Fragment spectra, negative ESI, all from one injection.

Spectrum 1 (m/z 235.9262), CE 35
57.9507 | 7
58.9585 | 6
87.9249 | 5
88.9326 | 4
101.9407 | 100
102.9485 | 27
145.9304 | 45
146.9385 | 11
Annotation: Likely inorganic or metal-containing ion. Eluted at 2.1 min.

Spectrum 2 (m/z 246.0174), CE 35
78.9587 | 83 <O3P- metaphosphate>
96.9693 | 100 <H2O4P- dihydrogen phosphate>
129.8667 | 11
172.9762 | 4
Annotation: [M-H]- of C8H10NO6P, probably Pyridoxal 5'-phosphate, Cc1ncc(COP(=O)(O)O)c(C=O)c1O. Eluted at 2.1 min.
Candidates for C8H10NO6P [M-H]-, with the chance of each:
- Pyridoxal 5'-phosphate, Cc1ncc(COP(=O)(O)O)c(C=O)c1O, p=0.78
- 2-(4-nitrophenyl)ethyl dihydrogen phosphate, O=[N+]([O-])c1ccc(CCOP(=O)(O)O)cc1, p=0.07
- none of these, p=0.15

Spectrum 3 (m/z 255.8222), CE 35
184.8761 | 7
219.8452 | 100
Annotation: Likely inorganic or metal-containing ion. Eluted at 2.2 min.

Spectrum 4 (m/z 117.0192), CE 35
73.0292 | 100 <C3H5O2- (CO2 lost)>
99.0085 | 7 <C4H3O3- (H2O lost)>
99.9255 | 6
117.0190 | 14 <C4H5O4- precursor>
Annotation: [M-H]- of C4H6O4, probably Succinic acid, O=C(O)CCC(=O)O. Eluted at 2.1 min.
Candidates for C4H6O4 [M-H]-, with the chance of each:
- Succinic acid, O=C(O)CCC(=O)O, p=0.72
- none of these, p=0.28

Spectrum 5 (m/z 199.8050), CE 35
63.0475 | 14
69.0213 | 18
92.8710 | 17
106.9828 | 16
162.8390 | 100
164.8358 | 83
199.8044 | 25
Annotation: Likely inorganic or metal-containing ion. Eluted at 2.1 min.

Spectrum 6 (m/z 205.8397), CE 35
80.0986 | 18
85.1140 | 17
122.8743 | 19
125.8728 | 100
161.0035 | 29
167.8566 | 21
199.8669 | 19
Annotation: Likely inorganic or metal-containing ion. Eluted at 2.1 min.

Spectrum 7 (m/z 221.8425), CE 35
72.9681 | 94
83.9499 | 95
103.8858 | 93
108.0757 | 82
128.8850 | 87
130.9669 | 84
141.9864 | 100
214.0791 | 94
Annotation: Likely inorganic or metal-containing ion. Eluted at 2.1 min.

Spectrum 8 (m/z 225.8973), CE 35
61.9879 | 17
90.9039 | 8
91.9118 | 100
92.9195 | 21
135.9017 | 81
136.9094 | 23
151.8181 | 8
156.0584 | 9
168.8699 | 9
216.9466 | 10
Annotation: Likely inorganic or metal-containing ion. Eluted at 2.1 min.

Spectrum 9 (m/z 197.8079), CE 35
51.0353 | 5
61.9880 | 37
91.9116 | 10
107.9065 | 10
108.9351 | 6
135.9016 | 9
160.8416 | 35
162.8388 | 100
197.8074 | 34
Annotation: Likely inorganic or metal-containing ion. This scan alone may not settle the call. Eluted at 2.1 min.

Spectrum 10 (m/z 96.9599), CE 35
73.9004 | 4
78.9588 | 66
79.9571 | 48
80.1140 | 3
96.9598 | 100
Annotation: Likely inorganic or metal-containing ion. This scan alone may not settle the call. Eluted at 2.2 min.

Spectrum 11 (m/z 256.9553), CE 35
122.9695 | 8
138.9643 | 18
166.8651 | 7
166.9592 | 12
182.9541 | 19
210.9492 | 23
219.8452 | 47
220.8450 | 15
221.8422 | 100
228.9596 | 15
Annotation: Likely inorganic or metal-containing ion. Eluted at 2.1 min.

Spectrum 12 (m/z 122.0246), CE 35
61.9879 | 49
94.0294 | 100 <C5H4NO- (CO lost)>
98.9259 | 50
122.0245 | 57 <C6H4NO2- precursor>
Annotation: Ion formula probably C6H4NO2-. This scan alone may not settle the call. Eluted at 2.2 min.

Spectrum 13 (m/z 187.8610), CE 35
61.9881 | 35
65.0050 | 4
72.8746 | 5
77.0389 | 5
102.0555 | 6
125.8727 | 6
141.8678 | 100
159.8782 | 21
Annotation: Likely inorganic or metal-containing ion. Eluted at 2.1 min.

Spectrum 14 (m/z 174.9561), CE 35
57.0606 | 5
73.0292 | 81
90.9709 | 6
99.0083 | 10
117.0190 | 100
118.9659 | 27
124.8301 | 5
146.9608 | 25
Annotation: Likely calcium adduct ion: CaC3H3O6-. This scan alone may not settle the call. The spectrum may be mixed. Eluted at 2.2 min.

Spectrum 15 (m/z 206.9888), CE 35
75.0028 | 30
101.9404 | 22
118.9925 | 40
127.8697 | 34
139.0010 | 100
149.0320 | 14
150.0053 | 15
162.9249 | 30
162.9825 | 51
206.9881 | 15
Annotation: Ion formula probably C5HF6O2-. The call may need more than this one scan. Much of the strong signal is not assigned to this ion. Eluted at 2.2 min.

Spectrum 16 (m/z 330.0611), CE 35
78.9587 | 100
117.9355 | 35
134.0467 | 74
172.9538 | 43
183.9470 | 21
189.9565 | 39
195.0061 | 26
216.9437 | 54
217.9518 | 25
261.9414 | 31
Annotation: Composition C10H13N5O6P-; not identified further. This scan alone may not settle the call. Much of the strong signal is not assigned to this ion. Eluted at 2.2 min.

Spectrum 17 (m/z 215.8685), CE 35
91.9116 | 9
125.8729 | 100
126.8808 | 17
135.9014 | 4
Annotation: Likely inorganic or metal-containing ion. Eluted at 2.1 min.

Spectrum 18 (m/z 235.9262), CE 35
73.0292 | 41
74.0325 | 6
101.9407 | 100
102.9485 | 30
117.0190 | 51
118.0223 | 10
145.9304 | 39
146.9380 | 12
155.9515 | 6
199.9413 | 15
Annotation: Likely inorganic or metal-containing ion. Eluted at 2.2 min.

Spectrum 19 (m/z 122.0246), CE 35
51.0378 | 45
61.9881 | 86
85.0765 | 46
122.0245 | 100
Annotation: Ion formula probably C6H4NO2-. This scan alone may not settle the call. Much of the strong signal is not assigned to this ion. Eluted at 2.1 min.

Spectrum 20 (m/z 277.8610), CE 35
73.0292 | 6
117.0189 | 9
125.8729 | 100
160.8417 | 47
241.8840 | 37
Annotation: Likely inorganic or metal-containing ion. Eluted at 2.2 min.

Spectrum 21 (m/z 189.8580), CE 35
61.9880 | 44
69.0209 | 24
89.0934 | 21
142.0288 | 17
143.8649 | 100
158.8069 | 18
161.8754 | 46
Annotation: Likely inorganic or metal-containing ion. This scan alone may not settle the call. Eluted at 2.1 min.

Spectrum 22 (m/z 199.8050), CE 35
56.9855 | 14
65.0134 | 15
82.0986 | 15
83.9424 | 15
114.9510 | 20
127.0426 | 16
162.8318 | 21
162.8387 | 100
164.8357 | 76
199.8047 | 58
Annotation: Likely inorganic or metal-containing ion. This scan alone may not settle the call. Eluted at 2.2 min.

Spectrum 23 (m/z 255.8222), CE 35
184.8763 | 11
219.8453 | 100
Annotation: Likely inorganic or metal-containing ion. Eluted at 2.1 min.

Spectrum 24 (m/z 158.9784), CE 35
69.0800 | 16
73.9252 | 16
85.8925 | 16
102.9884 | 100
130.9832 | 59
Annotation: Likely magnesium adduct ion: MgC3H3O6-. This scan alone may not settle the call. Eluted at 2.1 min.

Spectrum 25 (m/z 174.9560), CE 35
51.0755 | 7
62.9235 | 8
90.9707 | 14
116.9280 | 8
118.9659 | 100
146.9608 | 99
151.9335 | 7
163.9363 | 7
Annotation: Likely calcium adduct ion: CaC3H3O6-. Eluted at 2.1 min.

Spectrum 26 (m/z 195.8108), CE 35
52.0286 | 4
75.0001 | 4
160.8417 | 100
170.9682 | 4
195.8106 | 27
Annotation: Likely inorganic or metal-containing ion. Eluted at 2.2 min.

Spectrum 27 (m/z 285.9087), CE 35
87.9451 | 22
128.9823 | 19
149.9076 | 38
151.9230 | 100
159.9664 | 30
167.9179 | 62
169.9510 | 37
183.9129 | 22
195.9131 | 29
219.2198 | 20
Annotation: Likely inorganic or metal-containing ion. Eluted at 2.1 min.

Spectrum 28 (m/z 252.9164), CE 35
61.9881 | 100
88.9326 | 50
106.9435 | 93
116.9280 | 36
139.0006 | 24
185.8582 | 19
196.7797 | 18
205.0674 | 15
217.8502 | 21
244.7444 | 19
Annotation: Likely inorganic or metal-containing ion. Eluted at 2.1 min.

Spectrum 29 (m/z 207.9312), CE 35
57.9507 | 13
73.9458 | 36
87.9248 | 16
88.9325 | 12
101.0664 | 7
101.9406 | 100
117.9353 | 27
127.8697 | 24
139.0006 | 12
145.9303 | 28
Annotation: Likely inorganic or metal-containing ion. Eluted at 2.1 min.

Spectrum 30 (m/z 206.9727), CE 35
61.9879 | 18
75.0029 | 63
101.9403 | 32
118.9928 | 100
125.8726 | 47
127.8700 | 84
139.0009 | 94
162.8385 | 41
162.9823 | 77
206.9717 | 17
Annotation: Likely inorganic or metal-containing ion. This scan alone may not settle the call. Eluted at 2.1 min.

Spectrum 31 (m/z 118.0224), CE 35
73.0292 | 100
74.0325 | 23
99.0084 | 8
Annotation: Not annotated. Eluted at 2.2 min.

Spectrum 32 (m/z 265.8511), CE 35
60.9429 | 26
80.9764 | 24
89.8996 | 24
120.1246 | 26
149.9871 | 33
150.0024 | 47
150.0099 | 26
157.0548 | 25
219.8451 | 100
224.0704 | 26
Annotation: Likely inorganic or metal-containing ion. This scan alone may not settle the call. Eluted at 2.1 min.

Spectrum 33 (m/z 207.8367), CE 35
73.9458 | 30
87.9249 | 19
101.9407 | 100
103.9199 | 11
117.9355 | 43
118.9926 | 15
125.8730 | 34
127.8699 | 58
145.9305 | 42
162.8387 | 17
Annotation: Likely inorganic or metal-containing ion. The spectrum may be mixed. Eluted at 2.1 min.

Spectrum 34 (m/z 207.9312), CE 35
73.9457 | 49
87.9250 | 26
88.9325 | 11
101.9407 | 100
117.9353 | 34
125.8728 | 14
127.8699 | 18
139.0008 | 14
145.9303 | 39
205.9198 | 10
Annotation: Likely inorganic or metal-containing ion. Eluted at 2.2 min.

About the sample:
Organism: Vibrio cholerae
Instrument: Thermo Fusion Orbitrap
Sample: material: bacterial cells; method: rp neg; strain: N16961 background; factor: mutanat; sample source: Bacterial origin
Study: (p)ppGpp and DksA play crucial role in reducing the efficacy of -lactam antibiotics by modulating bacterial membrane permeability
